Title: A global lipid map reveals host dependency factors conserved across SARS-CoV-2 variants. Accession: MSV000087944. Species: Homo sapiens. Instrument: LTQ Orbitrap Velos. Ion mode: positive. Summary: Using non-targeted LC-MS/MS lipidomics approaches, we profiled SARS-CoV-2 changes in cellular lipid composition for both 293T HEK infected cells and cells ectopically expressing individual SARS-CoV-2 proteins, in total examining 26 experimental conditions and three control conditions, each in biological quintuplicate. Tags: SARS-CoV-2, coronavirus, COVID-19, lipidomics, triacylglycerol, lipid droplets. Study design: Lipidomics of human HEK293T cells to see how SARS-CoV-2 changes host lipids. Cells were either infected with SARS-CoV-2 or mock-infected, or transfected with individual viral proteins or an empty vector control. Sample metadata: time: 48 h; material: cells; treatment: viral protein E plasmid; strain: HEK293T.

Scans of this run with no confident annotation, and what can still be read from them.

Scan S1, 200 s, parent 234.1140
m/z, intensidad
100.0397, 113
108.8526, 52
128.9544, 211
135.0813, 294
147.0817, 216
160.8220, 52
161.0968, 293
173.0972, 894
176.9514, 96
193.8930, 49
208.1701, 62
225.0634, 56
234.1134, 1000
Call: C13H16NO3+; most likely C13H15NO3 as [M+H]+. No structure assigned. (p = 0.89).
Assigned peaks: m/z 100.0397 C4H6NO2+; m/z 135.0813 C9H11O+ (loss of C4H5NO2); m/z 147.0817 C10H11O+ (loss of C3H5NO2); m/z 161.0968 C11H13O+ (loss of C2H3NO2); m/z 173.0972 C12H13O+ (loss of CH3NO2); m/z 234.1134 precursor

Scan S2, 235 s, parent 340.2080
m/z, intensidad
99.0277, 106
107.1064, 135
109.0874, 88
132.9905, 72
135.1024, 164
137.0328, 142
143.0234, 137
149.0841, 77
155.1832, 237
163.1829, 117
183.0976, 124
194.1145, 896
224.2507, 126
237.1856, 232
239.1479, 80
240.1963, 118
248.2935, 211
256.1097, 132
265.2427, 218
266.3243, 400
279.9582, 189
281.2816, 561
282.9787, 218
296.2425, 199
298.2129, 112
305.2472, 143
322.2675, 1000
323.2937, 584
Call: By mass alone: 135.1024 C6H15O3+. Formula: undetermined. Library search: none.

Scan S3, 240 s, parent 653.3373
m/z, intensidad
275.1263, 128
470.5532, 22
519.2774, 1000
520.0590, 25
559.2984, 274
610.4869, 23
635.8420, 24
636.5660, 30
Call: Ranked ion formulas (unconfirmed): C25H53N2O17+, score 0.09. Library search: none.

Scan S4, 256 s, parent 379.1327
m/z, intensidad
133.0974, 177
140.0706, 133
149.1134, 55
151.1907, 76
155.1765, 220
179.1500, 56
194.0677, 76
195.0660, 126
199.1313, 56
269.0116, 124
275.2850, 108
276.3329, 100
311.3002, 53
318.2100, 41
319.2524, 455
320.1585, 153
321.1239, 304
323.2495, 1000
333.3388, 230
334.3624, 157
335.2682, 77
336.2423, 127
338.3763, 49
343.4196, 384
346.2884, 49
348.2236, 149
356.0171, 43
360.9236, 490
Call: Ion formula C21H24KO4+; adduct and structure open. This ion alone may not settle the call. Some main peaks are unassigned, so the spectrum may be mixed.

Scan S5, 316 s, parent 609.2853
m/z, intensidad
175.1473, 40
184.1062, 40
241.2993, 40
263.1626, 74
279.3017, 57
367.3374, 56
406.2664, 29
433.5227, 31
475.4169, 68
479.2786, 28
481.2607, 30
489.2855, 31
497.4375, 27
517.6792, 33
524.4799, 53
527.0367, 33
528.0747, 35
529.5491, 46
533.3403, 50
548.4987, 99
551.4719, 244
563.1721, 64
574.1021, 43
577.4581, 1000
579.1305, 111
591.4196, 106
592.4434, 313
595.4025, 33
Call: Best ion formula, uncertain: C36H42NaO7+. This ion alone may not settle the call. Some main peaks are unassigned, so the spectrum may be mixed.

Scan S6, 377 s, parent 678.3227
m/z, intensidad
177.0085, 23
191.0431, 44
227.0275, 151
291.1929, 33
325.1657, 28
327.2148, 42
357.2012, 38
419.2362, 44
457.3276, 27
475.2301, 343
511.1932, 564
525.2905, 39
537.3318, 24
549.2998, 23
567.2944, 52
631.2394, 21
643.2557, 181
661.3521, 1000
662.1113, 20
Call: Best ion formula, uncertain: C39H49ClNO7+. This scan alone may not settle the call. Some main peaks are unassigned, so the spectrum may be mixed.

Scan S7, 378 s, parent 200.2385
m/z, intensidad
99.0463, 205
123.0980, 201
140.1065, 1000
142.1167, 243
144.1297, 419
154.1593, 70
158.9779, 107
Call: Best ion formula, uncertain: C13H30N+. Some main peaks are unassigned, so the spectrum may be mixed.

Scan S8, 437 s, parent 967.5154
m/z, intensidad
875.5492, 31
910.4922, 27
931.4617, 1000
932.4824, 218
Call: Best ion formula, uncertain: C59H71N2O10+. This ion alone may not settle the call.
